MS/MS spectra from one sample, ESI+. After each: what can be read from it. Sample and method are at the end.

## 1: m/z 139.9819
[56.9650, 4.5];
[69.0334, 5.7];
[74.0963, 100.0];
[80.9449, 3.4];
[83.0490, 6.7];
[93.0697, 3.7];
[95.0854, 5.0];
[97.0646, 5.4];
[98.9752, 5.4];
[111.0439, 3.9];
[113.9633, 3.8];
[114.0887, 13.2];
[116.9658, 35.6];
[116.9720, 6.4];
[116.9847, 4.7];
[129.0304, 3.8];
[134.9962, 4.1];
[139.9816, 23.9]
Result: Likely inorganic or metal-containing ion. Observed at 14 s.

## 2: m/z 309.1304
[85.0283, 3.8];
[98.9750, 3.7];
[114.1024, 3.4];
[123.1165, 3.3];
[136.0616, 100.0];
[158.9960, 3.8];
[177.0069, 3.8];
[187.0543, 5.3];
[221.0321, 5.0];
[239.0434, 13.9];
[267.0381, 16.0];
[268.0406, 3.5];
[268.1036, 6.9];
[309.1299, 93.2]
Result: [M+H]+ of C12H16N6O4; probably NECA, CCNC(=O)C1OC(n2cnc3c(N)ncnc32)C(O)C1O or a near isomer. This scan alone may not settle the call. Observed at 15 s.
Ranked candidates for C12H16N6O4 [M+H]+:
- NECA, CCNC(=O)C1OC(n2cnc3c(N)ncnc32)C(O)C1O (35%)
- other (65%)
Annotated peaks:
- 136.0616 = C5H6N5+
- 268.1036 = C10H14N5O4+
- 309.1299 = C12H17N6O4+ precursor

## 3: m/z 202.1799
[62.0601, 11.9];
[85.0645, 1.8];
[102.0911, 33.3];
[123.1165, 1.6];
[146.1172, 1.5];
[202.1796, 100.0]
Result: Likely 4-Hydroxy-1-(2-hydroxyethyl)-2,2,6,6-tetramethylpiperidine, CC1(C)CC(O)CC(C)(C)N1CCO (C11H23NO2, [M+H]+). Likely class: Piperidines. Observed at 15 s.
Ranked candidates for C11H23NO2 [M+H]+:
- 4-Hydroxy-1-(2-hydroxyethyl)-2,2,6,6-tetramethylpiperidine, CC1(C)CC(O)CC(C)(C)N1CCO (78%)
- 1-(2-hydroxyethyl)-2,2,5,6-tetramethylpiperidin-4-ol, CC1C(O)CC(C)(C)N(CCO)C1C (4%)
- 1-(2-hydroxyethyl)-2,2,5,5-tetramethylpiperidin-4-ol, CC1(C)CN(CCO)C(C)(C)CC1O (4%)
- other (14%)
Annotated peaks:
- 62.0601 = C2H8NO+
- 85.0645 = C5H9O+
- 102.0911 = C5H12NO+
- 123.1165 = C9H15+
- 146.1172 = C7H16NO2+
- 202.1796 = C11H24NO2+ precursor

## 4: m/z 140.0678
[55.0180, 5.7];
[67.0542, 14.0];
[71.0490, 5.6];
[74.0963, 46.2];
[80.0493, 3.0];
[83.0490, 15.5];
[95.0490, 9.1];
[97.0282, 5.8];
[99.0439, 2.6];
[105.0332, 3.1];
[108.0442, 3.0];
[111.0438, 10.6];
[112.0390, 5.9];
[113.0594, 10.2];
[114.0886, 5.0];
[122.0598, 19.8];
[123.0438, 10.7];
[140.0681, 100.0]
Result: Ion formula probably C5H11NNaO2+. Possibly formed in the source. Observed at 15 s.

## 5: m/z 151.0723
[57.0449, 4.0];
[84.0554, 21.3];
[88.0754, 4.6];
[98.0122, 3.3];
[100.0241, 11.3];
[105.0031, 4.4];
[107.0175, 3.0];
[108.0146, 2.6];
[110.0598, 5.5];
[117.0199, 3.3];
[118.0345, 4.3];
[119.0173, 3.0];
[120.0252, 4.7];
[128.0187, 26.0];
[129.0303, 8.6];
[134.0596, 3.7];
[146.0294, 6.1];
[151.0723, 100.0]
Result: Fragments with one fitting formula: 110.0598 C6H8NO+, 88.0754 C4H10NO+, 84.0554 C3H6N3+, 57.0449 C2H5N2+. No confident formula. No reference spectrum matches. Observed at 16 s.

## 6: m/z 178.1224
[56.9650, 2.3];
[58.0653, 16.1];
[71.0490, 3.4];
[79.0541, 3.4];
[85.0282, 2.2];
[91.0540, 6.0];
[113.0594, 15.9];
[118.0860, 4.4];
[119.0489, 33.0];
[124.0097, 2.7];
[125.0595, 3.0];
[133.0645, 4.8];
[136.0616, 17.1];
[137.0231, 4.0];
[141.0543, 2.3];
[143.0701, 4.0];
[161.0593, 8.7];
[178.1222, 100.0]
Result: C11H16NO+; most likely C11H15NO as [M+H]+. No structure assigned. Observed at 16 s.
Annotated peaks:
- 58.0653 = C3H8N+
- 71.0490 = C4H7O+
- 79.0541 = C6H7+
- 91.0540 = C7H7+
- 119.0489 = C8H7O+
- 133.0645 = C9H9O+
- 178.1222 = C11H16NO+ precursor

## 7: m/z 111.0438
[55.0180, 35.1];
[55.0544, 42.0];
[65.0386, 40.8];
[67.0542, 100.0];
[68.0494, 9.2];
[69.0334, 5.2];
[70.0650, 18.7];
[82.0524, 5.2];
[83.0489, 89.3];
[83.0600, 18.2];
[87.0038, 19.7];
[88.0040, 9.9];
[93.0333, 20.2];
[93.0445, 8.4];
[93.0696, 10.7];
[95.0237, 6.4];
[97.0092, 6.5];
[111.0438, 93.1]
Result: Neutral losses: H2O to 93.0333, CO to 83.0489, CO2 to 67.0542, CH2O2 to 65.0386. Fragments with one fitting formula: 95.0237 C4H3N2O+, 93.0333 C6H5O+, 83.0489 C5H7O+, 69.0334 C4H5O+, 67.0542 C5H7+, 65.0386 C5H5+, 55.0544 C4H7+, 55.0180 C3H3O+. No confident formula. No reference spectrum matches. Observed at 16 s.

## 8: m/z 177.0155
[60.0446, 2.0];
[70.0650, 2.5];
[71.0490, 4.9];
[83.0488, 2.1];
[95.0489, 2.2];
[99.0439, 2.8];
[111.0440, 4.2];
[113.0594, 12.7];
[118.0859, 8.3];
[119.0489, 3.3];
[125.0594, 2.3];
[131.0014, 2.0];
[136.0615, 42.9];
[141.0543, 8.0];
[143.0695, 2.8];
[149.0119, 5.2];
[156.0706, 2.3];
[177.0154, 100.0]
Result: Composition C7H6NaO4+; not identified further. Another ion of the same compound would help confirm this. Observed at 17 s.

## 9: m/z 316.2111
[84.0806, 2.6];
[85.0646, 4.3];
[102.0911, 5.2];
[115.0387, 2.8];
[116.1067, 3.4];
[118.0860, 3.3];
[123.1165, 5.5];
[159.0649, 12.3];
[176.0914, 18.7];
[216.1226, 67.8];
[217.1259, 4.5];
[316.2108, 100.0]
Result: [M+H]+ of C16H29NO5; best candidate, uncertain: COC(=O)CCC(=O)OCCN1C(C)(C)CC(O)CC1(C)C. Observed at 17 s.
Ranked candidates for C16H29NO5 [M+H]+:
- COC(=O)CCC(=O)OCCN1C(C)(C)CC(O)CC1(C)C (65%)
- C=C(CC(=O)OC)OOCCN1C(C)(C)CC(O)CC1(C)C (6%)
- COC(=O)CCC(=O)OCCN1C(C)(C)CCC(O)C1(C)C (3%)
- other (26%)
Annotated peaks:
- 85.0646 = C5H9O+
- 102.0911 = C5H12NO+
- 115.0387 = C5H7O3+
- 116.1067 = C6H14NO+
- 118.0860 = C5H12NO2+
- 123.1165 = C9H15+
- 159.0649 = C7H11O4+
- 176.0914 = C7H14NO4+
- 216.1226 = C10H18NO4+
- 316.2108 = C16H30NO5+ precursor

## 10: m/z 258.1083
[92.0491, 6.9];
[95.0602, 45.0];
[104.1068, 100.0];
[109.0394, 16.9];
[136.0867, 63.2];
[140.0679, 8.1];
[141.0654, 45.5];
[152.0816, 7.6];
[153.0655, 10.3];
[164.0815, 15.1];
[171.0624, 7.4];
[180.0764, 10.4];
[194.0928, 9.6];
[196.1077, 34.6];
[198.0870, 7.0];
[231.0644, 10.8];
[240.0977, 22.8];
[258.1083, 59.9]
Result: C10H16N3O5+; most likely C10H15N3O5 as [M+H]+. No structure assigned. Observed at 18 s.
Annotated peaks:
- 92.0491 = C6H6N+
- 95.0602 = C5H7N2+
- 109.0394 = C5H5N2O+
- 136.0867 = C7H10N3+
- 141.0654 = C6H9N2O2+
- 152.0816 = C7H10N3O+
- 153.0655 = C7H9N2O2+
- 164.0815 = C8H10N3O+
- 180.0764 = C8H10N3O2+
- 194.0928 = C9H12N3O2+
- 196.1077 = C9H14N3O2+
- 198.0870 = C8H12N3O3+
- 240.0977 = C10H14N3O4+
- 258.1083 = C10H16N3O5+ precursor

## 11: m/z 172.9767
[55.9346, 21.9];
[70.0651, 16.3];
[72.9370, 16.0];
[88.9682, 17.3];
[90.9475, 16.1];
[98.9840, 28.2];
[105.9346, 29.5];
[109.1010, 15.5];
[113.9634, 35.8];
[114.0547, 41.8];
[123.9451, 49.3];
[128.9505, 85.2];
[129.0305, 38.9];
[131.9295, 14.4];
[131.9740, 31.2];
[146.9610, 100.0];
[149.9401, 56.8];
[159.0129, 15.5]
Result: Likely inorganic or metal-containing ion. Observed at 18 s.

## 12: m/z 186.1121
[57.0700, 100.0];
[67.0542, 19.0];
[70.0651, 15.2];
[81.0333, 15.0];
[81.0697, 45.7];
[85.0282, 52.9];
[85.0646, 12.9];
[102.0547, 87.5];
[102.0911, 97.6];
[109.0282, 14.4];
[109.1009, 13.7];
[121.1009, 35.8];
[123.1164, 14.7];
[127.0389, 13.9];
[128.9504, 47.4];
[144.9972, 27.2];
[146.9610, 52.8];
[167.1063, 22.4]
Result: C9H16NO3+; most likely C9H15NO3 as [M+H]+. No structure assigned. Observed at 19 s.
Ranked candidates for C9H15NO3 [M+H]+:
- CC(=O)CC(=O)NC(=O)CC(C)C (in silico) (7%)
- 2-methyl-N-(3-oxobutanoyl)butanamide, CCC(C)C(=O)NC(=O)CC(C)=O (6%)
- N-(3-oxobutanoyl)pentanamide, CCCCC(=O)NC(=O)CC(C)=O (4%)
- other (83%)
Annotated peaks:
- 57.0700 = C4H9+
- 67.0542 = C5H7+
- 70.0651 = C4H8N+
- 81.0333 = C5H5O+
- 81.0697 = C6H9+
- 85.0282 = C4H5O2+
- 85.0646 = C5H9O+
- 102.0547 = C4H8NO2+
- 102.0911 = C5H12NO+
- 109.0282 = C6H5O2+
- 109.1009 = C8H13+
- 127.0389 = C6H7O3+

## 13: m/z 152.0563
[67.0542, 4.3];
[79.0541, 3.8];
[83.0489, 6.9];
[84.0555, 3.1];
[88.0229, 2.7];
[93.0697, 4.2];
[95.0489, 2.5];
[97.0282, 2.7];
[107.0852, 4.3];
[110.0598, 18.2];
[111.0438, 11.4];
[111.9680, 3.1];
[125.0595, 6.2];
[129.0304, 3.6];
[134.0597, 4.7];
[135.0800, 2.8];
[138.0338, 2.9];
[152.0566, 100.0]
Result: Ion formula probably C5H6N5O+. Observed at 19 s.

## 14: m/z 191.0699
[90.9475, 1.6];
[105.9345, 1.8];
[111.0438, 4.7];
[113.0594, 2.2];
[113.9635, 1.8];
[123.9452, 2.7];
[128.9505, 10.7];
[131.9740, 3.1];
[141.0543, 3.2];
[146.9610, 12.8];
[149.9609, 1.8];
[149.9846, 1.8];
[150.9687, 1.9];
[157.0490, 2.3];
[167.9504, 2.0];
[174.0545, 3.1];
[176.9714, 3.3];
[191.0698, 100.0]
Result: Ion formula probably C11H11O3+. This scan alone may not settle the call. Observed at 19 s.

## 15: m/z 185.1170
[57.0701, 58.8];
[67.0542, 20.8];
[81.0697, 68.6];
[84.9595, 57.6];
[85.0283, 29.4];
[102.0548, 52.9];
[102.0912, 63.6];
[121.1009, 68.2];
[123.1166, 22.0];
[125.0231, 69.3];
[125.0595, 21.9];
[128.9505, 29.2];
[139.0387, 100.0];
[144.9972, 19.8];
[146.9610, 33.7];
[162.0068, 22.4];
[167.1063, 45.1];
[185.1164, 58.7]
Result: C10H17O3+; most likely C10H16O3 as [M+H]+. No structure assigned. Much of the strong signal is not assigned to this ion. Observed at 20 s.

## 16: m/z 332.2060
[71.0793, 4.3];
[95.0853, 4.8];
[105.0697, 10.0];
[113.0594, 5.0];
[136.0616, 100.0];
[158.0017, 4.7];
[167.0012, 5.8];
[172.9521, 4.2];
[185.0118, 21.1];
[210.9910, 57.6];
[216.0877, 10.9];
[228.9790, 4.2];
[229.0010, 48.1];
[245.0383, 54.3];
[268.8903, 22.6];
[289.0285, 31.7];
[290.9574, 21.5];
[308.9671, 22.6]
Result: Ion formula probably C16H30NO6+. This scan alone may not settle the call. Much of the strong signal is not assigned to this ion. Observed at 20 s.

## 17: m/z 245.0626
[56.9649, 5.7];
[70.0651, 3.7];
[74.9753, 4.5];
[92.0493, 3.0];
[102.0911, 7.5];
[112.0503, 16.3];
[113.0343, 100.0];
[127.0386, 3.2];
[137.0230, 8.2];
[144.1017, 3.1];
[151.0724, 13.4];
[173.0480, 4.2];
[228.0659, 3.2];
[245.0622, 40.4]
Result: Ion formula probably C8H14NaO7+. Another ion of the same compound would help confirm this. Much of the strong signal is not assigned to this ion. Observed at 20 s.

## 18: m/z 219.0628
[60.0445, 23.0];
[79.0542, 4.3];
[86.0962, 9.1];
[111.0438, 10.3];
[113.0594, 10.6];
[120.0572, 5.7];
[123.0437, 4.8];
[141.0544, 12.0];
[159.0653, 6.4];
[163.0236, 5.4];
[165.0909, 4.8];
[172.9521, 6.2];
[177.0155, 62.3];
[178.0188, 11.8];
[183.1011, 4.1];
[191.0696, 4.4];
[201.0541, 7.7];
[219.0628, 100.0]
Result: Neutral losses: C3H6 to 177.0155. Fragments with one fitting formula: 141.0544 C7H9O3+, 123.0437 C7H7O2+, 113.0594 C6H9O2+, 111.0438 C6H7O2+, 86.0962 C5H12N+, 79.0542 C6H7+, 60.0445 C2H6NO+. No confident formula. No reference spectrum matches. Observed at 21 s.

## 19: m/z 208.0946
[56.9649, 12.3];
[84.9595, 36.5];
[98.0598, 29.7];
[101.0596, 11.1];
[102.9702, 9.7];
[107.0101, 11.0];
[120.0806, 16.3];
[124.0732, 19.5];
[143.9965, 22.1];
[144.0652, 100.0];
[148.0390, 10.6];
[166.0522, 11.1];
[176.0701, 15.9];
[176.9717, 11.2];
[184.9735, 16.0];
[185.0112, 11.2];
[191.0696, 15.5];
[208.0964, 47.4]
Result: Ion formula probably C9H15NNaO3+. Another ion of the same compound would help confirm this. Observed at 21 s.
Annotated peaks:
- 98.0598 = C5H8NO+
- 101.0596 = C5H9O2+
- 107.0101 = C4H4NaO2+
- 120.0806 = C8H10N+
- 124.0732 = C5H11NNaO+
- 144.0652 = C6H10NO3+
- 208.0964 = C9H15NNaO3+ precursor

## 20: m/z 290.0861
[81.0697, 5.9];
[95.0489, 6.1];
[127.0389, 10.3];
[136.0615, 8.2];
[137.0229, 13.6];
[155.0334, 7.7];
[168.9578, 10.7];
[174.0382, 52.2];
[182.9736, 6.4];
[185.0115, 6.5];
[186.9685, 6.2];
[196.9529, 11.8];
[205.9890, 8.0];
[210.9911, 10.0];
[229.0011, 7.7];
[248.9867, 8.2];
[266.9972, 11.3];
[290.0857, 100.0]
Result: C10H13N5NaO4+; most likely C10H13N5O4 as [M+Na]+. No structure assigned. This scan alone may not settle the call. Observed at 22 s.
Ranked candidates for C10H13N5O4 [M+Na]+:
- 2'-Deoxyguanosine, N=c1nc(O)c2ncn(C3CC(O)C(CO)O3)c2[nH]1 (20%)
- Nc1nc(=O)c2ncn(C3OC(CO)CC3O)c2[nH]1 (4%)
- Nn1cnc2c(ncn2C2CC(O)C(CO)O2)c1=O (3%)
- other (73%)
Annotated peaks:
- 81.0697 = C6H9+
- 95.0489 = C6H7O+
- 127.0389 = C6H7O3+
- 136.0615 = C5H6N5+
- 137.0229 = C7H5O3+
- 174.0382 = C5H5N5NaO+
- 290.0857 = C10H13N5NaO4+ precursor

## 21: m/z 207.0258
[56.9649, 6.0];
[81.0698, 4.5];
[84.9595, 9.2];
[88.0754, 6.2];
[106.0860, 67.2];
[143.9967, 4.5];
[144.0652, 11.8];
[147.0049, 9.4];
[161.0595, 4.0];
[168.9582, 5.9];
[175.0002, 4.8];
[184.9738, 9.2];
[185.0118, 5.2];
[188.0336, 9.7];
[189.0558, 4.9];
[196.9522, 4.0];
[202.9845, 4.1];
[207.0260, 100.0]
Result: Ion formula probably C8H8NaO5+. Another ion of the same compound would help confirm this. Observed at 22 s.

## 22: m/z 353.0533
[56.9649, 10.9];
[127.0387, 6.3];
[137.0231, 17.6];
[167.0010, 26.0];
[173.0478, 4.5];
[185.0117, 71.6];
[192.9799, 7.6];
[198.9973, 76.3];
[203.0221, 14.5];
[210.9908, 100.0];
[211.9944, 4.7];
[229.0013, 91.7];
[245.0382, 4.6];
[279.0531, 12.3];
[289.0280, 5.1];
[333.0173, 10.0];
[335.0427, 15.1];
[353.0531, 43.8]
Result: Probably not a sample metabolite as such: calcium adduct ion, CaC9H18N4O6Cl+. Observed at 23 s.

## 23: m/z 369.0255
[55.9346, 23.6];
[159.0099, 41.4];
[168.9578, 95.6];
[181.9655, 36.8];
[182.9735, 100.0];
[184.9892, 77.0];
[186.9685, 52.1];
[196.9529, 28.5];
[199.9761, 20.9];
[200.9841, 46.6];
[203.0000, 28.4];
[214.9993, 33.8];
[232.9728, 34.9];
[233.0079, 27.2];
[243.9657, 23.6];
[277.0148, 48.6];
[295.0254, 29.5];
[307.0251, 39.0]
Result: Probably not a sample metabolite as such: iron adduct ion, FeC15H16NO5Na+. Observed at 23 s.

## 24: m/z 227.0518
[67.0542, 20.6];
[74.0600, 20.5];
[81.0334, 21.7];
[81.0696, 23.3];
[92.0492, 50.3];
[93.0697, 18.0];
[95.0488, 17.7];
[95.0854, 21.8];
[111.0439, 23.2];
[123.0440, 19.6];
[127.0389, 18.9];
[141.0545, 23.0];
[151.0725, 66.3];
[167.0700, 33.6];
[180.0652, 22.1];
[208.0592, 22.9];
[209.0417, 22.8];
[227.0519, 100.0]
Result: Neutral losses: H2O to 209.0417. Fragments with one fitting formula: 141.0545 C7H9O3+, 127.0389 C6H7O3+, 111.0439 C6H7O2+, 95.0488 C6H7O+, 92.0492 C6H6N+, 81.0334 C5H5O+, 67.0542 C5H7+. No confident formula. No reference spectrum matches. Observed at 23 s.

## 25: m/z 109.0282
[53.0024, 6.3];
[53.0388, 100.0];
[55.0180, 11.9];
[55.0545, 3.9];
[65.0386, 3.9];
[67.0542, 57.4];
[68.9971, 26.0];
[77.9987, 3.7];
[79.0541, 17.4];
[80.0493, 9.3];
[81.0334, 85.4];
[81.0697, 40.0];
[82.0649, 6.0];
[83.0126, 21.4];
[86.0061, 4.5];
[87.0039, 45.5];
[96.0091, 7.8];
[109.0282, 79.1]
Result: Tentatively 5-Hydroxymethyl-2-furancarboxaldehyde, O=Cc1ccc(CO)o1 or a related isomer (C6H6O3, [M+H-H2O]+). Observed at 23 s.
Ranked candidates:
- 5-Hydroxymethyl-2-furancarboxaldehyde, O=Cc1ccc(CO)o1 as [M+H-H2O]+ (27%)
- 1,4-benzoquinone, O=C1C=CC(=O)C=C1 as [M+H]+ (4%)
- other (69%)
Annotated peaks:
- 53.0024 = C3HO+
- 53.0388 = C4H5+
- 55.0180 = C3H3O+
- 68.9971 = C3HO2+
- 81.0334 = C5H5O+
- 83.0126 = C4H3O2+
- 109.0282 = C6H5O2+ precursor

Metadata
Source given for the study: Alternaria
MS platform: Q Exactive
Extract: ethyl acetate
Method: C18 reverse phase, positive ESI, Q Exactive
Study: Chemical and Genetic Fungal Diversity
